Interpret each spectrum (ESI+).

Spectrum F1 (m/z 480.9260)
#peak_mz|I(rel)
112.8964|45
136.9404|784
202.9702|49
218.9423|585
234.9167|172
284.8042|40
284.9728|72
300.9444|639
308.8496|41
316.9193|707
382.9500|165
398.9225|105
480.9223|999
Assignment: Likely inorganic or metal-containing ion. Estimated probability 0.80. Retention 26 s.

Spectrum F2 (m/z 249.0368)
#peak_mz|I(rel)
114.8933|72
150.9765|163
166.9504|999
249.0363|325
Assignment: Likely inorganic or metal-containing ion. Estimated probability 0.80. Retention 23 s.

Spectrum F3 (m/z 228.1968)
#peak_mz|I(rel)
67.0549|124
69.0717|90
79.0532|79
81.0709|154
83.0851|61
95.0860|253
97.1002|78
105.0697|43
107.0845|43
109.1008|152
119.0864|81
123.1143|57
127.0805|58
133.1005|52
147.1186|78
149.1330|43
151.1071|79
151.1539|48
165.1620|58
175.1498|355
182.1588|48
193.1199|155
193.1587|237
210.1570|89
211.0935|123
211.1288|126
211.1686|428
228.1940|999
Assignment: Fragments with one fitting formula: 109.1008 C8H13+, 97.1002 C7H13+, 95.0860 C7H11+, 83.0851 C6H11+, 81.0709 C6H9+, 67.0549 C5H7+. Retention 32 s.

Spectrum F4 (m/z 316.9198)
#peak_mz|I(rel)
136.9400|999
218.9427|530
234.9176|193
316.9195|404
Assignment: Probably not a sample metabolite as such: salt cluster ion, C4H9O8PNaK2+. Estimated probability 0.97. Retention 28 s.

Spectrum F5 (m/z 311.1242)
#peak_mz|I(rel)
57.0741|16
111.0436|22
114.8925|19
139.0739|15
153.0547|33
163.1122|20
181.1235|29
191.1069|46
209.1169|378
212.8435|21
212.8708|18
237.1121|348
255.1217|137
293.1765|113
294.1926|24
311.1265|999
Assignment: Fragments with one fitting formula: 163.1122 C11H15O+. Candidate ion formulas, none certain: C14H19N2O6+, score 0.08. Retention 31 s.

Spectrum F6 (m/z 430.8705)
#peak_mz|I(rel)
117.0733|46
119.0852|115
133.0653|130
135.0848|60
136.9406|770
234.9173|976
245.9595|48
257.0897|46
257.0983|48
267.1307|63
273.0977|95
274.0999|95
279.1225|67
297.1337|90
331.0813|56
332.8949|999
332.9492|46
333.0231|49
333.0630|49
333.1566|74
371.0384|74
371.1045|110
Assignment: Neutral losses: H3PO4 to 332.8949. Fragments with one fitting formula: 119.0852 C9H11+. Retention 29 s.

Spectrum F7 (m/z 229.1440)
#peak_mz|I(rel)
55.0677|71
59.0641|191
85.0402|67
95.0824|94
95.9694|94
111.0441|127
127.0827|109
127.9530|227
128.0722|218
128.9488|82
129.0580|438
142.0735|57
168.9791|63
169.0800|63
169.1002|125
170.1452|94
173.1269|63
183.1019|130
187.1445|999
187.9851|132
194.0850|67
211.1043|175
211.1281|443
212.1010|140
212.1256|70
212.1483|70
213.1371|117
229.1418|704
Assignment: Ion formula probably C12H21O4+. This spectrum alone may not be enough to confirm it. Retention 6 s.

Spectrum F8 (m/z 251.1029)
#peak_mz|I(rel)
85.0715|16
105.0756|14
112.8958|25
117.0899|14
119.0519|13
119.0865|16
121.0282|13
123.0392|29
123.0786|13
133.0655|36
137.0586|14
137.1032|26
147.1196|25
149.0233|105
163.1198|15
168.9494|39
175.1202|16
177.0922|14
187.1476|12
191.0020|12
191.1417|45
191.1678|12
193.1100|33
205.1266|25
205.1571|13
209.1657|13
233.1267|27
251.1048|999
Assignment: Fragments with one fitting formula: 119.0865 C9H11+. Retention 30 s.

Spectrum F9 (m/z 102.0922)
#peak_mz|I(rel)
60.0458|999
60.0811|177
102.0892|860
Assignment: Neutral losses: C2H2O to 60.0811, C3H6 to 60.0458. Fragments with one fitting formula: 60.0811 C3H10N+. Retention 7 s.

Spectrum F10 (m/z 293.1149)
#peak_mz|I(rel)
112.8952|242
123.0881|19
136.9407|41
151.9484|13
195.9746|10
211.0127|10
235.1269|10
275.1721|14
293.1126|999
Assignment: Likely inorganic or metal-containing ion. Estimated probability 0.80. Retention 28 s.

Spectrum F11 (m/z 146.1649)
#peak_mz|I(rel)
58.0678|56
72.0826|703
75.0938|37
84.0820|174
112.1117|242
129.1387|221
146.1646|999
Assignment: Ion formula probably C7H20N3+. This spectrum alone may not be enough to confirm it. Retention 5 s.

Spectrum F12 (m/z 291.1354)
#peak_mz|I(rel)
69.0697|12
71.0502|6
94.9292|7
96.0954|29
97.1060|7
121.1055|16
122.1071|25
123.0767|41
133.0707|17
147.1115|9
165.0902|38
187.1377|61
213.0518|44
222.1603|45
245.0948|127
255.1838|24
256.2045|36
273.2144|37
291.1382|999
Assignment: Neutral losses: C2H6O to 245.0948. Fragments with one fitting formula: 69.0697 C5H9+. Retention 33 s.

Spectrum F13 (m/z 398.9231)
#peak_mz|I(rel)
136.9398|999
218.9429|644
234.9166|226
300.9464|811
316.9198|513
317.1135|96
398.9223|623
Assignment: Likely inorganic or metal-containing ion. Estimated probability 0.80. Retention 25 s.

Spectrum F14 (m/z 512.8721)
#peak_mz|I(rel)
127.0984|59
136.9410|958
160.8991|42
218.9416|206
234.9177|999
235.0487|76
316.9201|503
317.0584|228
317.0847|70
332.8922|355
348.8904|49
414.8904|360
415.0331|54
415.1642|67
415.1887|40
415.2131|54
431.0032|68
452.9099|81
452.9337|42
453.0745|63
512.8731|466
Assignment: Likely inorganic or metal-containing ion. Estimated probability 0.80. Retention 29 s.

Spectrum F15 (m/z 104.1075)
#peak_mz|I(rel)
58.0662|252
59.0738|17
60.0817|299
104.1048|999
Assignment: Neutral losses: C2H6O to 58.0662. Fragments with one fitting formula: 60.0817 C3H10N+, 58.0662 C3H8N+. Retention 22 s.

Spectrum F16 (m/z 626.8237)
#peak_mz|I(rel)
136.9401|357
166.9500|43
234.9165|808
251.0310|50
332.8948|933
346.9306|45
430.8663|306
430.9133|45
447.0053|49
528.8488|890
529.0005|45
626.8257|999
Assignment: Likely inorganic or metal-containing ion. Estimated probability 0.80. Retention 27 s.

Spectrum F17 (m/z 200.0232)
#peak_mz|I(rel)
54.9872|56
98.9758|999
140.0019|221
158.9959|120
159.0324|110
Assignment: Probably not a sample metabolite as such: calcium adduct ion, CaC6H10NO4+. Estimated probability 0.80. Retention 6 s.

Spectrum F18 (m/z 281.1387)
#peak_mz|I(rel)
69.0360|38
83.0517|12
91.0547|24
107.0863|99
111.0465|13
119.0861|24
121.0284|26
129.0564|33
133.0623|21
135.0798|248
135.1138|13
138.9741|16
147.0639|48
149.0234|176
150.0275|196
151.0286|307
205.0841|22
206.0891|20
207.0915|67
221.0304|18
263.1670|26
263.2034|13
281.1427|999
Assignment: Fragments with one fitting formula: 119.0861 C9H11+, 107.0863 C8H11+, 91.0547 C7H7+. Retention 30 s.

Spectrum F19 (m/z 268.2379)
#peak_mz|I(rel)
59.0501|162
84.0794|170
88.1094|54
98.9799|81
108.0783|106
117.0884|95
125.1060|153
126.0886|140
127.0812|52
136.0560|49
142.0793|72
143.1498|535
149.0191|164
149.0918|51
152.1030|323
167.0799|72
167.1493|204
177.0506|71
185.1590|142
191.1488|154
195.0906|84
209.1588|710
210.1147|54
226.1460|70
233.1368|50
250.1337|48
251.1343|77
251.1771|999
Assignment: Fragments with one fitting formula: 59.0501 C3H7O+. Retention 13 s.

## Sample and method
Organism: Homo sapiens
This injection: material: cells; dose: 200 uM; strain: HuH-7_Lok; method: positive mode QTOF; time: 24 hours; treatment: BSA-oleic acid; medium: delipidated serum DMEM; genotype: TM6SF2 wild type overexpression
Title: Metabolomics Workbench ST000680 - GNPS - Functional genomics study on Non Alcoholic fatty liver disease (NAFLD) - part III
